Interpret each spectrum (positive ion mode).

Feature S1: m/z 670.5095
(283.2633; 100) C18H35O2+ / (284.2659; 16) / (653.4824; 7) C34H69O11+ loss of NH3 / (670.5117; 36) C34H72NO11+ precursor
Interpretation: Likely CCCCCCCCCCCCCCCC(=O)OCCOCCOCCOCCOCCOCCOCCOCCOCCO or a close isomer (C34H68O11, [M+NH4]+). RT 7.4 min.
Structure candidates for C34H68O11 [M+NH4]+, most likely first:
CCCCCCCCCCCCCCCC(=O)OCCOCCOCCOCCOCCOCCOCCOCCOCCO 70%
not listed 30%

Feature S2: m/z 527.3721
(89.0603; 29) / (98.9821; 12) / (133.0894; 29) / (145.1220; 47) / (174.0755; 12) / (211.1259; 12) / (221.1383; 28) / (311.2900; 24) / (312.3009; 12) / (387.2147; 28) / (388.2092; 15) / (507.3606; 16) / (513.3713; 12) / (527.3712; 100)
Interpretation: Ion formula probably C33H51O5+. This spectrum alone may not be enough to confirm it. RT 7.5 min.

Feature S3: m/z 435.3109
(97.1021; 5) C7H13+ / (123.1179; 6) C9H15+ / (125.1335; 11) C9H17+ / (143.1429; 11) C9H19O+ / (149.0236; 100) C8H5O3+ / (150.0260; 13) / (167.0343; 11) C8H7O4+ / (273.1425; 6) / (275.1595; 11) / (291.1617; 8) / (417.2934; 8)
Interpretation: Ion formula probably C26H43O5+. This scan alone may not settle the call. RT 7.5 min.

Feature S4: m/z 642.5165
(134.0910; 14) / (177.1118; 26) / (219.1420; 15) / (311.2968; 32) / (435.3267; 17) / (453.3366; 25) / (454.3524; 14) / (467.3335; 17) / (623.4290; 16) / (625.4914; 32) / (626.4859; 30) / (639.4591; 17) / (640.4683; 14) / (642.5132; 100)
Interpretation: Ion formula probably C33H72NO10+. This scan alone may not settle the call. RT 7.5 min.

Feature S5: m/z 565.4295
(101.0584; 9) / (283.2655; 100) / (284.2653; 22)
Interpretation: Ion formula probably C30H61O9+. This scan alone may not settle the call. RT 7.5 min.

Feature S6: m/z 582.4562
(177.1126; 5) C8H17O4+ / (283.2638; 100) C18H35O2+ / (284.2687; 26) / (565.4308; 13) C30H61O9+ loss of NH3 / (566.4335; 6) / (582.4560; 23) C30H64NO9+ precursor
Interpretation: Likely CCCCCCCCCCCCCCCC(=O)OCCOCCOCCOCCOCCOCCOCCO or a close isomer (C30H60O9, [M+NH4]+). Likely class: Fatty Acyls. RT 7.5 min.
Structure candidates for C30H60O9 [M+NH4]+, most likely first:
CCCCCCCCCCCCCCCC(=O)OCCOCCOCCOCCOCCOCCOCCO 74%
not listed 26%

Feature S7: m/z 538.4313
(283.2642; 100) C18H35O2+ / (284.2658; 16) / (521.4033; 15) C28H57O8+ loss of NH3 / (522.4064; 4) / (538.4353; 12) C28H60NO8+ precursor
Interpretation: Likely CCCCCCCCCCCCCCCC(=O)OCCOCCOCCOCCOCCOCCO or a close isomer (C28H56O8, [M+NH4]+). Likely class: Fatty Acyls. RT 7.5 min.
Structure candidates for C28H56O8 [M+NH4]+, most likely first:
CCCCCCCCCCCCCCCC(=O)OCCOCCOCCOCCOCCOCCO 72%
not listed 28%

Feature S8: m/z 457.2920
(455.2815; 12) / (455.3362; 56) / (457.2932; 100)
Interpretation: Ion formula probably C26H42NaO5+. Another ion of the same compound would help confirm this. RT 7.5 min.

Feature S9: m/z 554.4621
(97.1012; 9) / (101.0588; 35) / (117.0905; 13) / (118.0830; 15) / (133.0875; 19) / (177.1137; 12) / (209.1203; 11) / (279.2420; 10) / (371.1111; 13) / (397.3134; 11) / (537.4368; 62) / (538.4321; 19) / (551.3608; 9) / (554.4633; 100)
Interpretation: Composition C29H64NO8+; not identified further. This scan alone may not settle the call. RT 7.5 min.

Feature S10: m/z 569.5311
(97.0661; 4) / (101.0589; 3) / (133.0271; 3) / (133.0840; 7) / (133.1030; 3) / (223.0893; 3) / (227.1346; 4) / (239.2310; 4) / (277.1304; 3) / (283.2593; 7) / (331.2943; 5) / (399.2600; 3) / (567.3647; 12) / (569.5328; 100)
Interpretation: No formula scored well. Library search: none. RT 7.5 min.

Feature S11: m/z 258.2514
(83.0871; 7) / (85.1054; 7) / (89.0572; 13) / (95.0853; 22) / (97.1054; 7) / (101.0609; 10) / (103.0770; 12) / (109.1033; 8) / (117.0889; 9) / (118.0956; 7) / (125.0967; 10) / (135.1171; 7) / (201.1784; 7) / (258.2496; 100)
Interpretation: No formula scored well. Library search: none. RT 7.5 min.

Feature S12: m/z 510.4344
(133.0856; 22) / (141.1618; 11) / (177.1137; 26) / (191.1794; 11) C14H23+ / (211.1343; 9) C12H19O3+ / (221.1378; 21) / (239.2409; 12) / (257.2454; 10) C16H33O2+ / (283.1778; 22) / (314.2704; 9) / (453.3396; 12) / (493.4118; 100) C27H57O7+ loss of NH3 / (494.4168; 16) / (510.4376; 48) C27H60NO7+ precursor
Interpretation: Ion formula probably C27H60NO7+. Another ion of the same compound would help confirm this. RT 7.5 min.

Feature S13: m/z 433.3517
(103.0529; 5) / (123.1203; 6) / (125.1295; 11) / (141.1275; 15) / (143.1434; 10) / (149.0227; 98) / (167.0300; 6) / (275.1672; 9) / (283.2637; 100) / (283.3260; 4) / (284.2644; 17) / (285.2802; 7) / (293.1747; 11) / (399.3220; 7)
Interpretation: C24H49O6+; most likely C24H48O6 as [M+H]+. No structure assigned. RT 7.5 min.

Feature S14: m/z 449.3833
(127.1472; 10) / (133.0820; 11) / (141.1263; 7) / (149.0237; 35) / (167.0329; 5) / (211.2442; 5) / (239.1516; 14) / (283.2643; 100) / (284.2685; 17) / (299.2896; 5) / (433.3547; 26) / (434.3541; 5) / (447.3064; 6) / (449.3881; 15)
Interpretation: Composition C25H53O6+; not identified further. This scan alone may not settle the call. Much of the strong signal is not assigned to this ion. RT 7.6 min.

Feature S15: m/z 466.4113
(89.0611; 10) / (98.9854; 6) / (111.0809; 7) C7H11O+ / (133.0861; 11) / (149.0295; 9) / (177.1049; 8) / (209.1149; 11) / (239.1462; 15) / (395.2642; 6) / (449.3834; 100) C25H53O6+ loss of NH3 / (450.3837; 21) / (451.3940; 6) / (464.3058; 7) / (466.4066; 17) C25H56NO6+ precursor
Interpretation: Ion formula probably C25H56NO6+. Another ion of the same compound would help confirm this. RT 7.6 min.

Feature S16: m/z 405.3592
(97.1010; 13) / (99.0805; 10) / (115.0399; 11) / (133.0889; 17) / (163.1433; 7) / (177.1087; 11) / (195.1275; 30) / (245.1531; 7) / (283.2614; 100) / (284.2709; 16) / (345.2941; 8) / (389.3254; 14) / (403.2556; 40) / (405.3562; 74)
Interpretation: Composition C23H49O5+; not identified further. This scan alone may not settle the call. Much of the strong signal is not assigned to this ion. RT 7.6 min.

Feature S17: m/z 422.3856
(89.0591; 7) / (179.1475; 6) / (195.1252; 25) / (196.1305; 10) / (232.1484; 4) / (257.2303; 4) / (263.1461; 4) / (321.3309; 5) / (361.2643; 4) / (405.3592; 100) C23H49O5+ loss of NH3 / (406.3621; 21) / (407.3557; 4) / (422.3893; 6)
Interpretation: Ion formula probably C23H52NO5+. This scan alone may not settle the call. RT 7.6 min.
Structure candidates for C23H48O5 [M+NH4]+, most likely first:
2-[2-[2-(2-pentadecoxyethoxy)ethoxy]ethoxy]ethanol, CCCCCCCCCCCCCCCOCCOCCOCCOCCO 24%
not listed 76%

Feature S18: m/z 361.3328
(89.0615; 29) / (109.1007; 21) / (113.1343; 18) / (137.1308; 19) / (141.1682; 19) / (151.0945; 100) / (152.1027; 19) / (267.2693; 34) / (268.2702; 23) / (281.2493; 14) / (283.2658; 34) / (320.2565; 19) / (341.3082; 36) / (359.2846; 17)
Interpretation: Ion formula probably C21H45O4+. Much of the strong signal is not assigned to this ion. RT 7.6 min.

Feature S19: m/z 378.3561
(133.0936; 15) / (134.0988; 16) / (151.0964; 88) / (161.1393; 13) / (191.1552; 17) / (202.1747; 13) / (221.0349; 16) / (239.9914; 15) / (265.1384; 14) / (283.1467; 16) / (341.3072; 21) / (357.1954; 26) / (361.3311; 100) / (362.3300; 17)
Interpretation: Composition C21H48NO4+; not identified further. This scan alone may not settle the call. RT 7.6 min.

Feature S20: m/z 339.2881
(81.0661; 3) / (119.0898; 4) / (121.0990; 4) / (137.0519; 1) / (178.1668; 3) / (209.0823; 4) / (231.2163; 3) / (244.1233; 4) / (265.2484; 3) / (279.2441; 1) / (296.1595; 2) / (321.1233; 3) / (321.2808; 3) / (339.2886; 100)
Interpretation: Ion formula probably C21H39O3+. This scan alone may not settle the call. RT 7.6 min.

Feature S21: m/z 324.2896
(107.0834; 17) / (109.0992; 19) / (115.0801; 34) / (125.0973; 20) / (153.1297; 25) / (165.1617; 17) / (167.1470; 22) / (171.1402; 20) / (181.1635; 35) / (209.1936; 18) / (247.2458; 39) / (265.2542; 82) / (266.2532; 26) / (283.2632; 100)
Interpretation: Composition C20H38NO2+; not identified further. This scan alone may not settle the call. Much of the strong signal is not assigned to this ion. RT 7.6 min.

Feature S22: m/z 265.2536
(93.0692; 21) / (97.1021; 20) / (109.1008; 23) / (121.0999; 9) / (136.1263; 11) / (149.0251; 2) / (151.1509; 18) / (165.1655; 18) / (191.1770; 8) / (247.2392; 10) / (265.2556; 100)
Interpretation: Candidate ion formulas, none certain: C18H33O+ 0.83. Assuming C18H33O+: fragment formulas: 121.0999 C9H13+, 109.1008 C8H13+, 97.1021 C7H13+, 93.0692 C7H9+. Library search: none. RT 7.6 min.

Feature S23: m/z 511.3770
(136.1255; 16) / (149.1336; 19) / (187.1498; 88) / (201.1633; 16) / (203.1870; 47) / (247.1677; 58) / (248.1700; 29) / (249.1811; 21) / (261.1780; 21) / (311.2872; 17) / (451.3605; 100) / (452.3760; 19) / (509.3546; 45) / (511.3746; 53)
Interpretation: Ion formula probably C33H51O4+. RT 7.7 min.

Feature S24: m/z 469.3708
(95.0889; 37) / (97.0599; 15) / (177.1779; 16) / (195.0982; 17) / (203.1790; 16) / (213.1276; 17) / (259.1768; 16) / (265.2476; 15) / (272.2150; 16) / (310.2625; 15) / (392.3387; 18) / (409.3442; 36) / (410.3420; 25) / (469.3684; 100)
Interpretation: Ion formula probably C31H49O3+. This scan alone may not settle the call. Much of the strong signal is not assigned to this ion. RT 7.7 min.

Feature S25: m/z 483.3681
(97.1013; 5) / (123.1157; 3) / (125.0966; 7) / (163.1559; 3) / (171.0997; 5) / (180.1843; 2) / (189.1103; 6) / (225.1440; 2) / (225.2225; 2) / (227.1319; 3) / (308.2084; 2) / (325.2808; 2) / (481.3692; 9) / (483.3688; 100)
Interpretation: Ion formula probably C28H51O6+. May be an in-source fragment. RT 7.7 min.

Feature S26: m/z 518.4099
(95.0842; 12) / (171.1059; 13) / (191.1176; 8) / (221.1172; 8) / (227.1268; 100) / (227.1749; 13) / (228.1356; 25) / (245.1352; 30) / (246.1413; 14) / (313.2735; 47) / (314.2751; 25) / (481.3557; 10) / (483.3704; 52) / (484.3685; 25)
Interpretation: Precursor loses H2O + NH3 to 483.3704. No formula scored well. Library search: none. RT 7.7 min.

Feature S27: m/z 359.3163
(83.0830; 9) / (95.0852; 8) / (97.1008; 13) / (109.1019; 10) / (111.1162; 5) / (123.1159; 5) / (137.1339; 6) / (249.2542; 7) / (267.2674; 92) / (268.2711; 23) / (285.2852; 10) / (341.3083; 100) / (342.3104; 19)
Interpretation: Composition C21H43O4+; not identified further. This scan alone may not settle the call. RT 7.7 min.

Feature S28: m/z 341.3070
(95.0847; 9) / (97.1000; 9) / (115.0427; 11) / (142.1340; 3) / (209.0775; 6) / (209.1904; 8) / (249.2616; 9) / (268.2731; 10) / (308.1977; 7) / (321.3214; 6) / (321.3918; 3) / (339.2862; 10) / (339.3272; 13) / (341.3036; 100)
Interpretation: Ion formula probably C21H41O3+. This scan alone may not settle the call. RT 7.7 min.

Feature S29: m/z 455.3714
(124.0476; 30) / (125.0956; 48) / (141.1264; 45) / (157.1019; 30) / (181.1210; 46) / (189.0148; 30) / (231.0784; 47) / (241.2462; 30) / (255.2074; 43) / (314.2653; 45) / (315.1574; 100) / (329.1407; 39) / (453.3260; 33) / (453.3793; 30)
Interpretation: Fragments with one fitting formula: 157.1019 C12H13+. No formula scored well. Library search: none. RT 7.7 min.

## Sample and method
Source: Homo sapiens
MS platform: maXis
Preparation in this study: Skin swabs extracted and analysed by untargeted LC-MS/MS on a maXis QTOF instrument.
Sample: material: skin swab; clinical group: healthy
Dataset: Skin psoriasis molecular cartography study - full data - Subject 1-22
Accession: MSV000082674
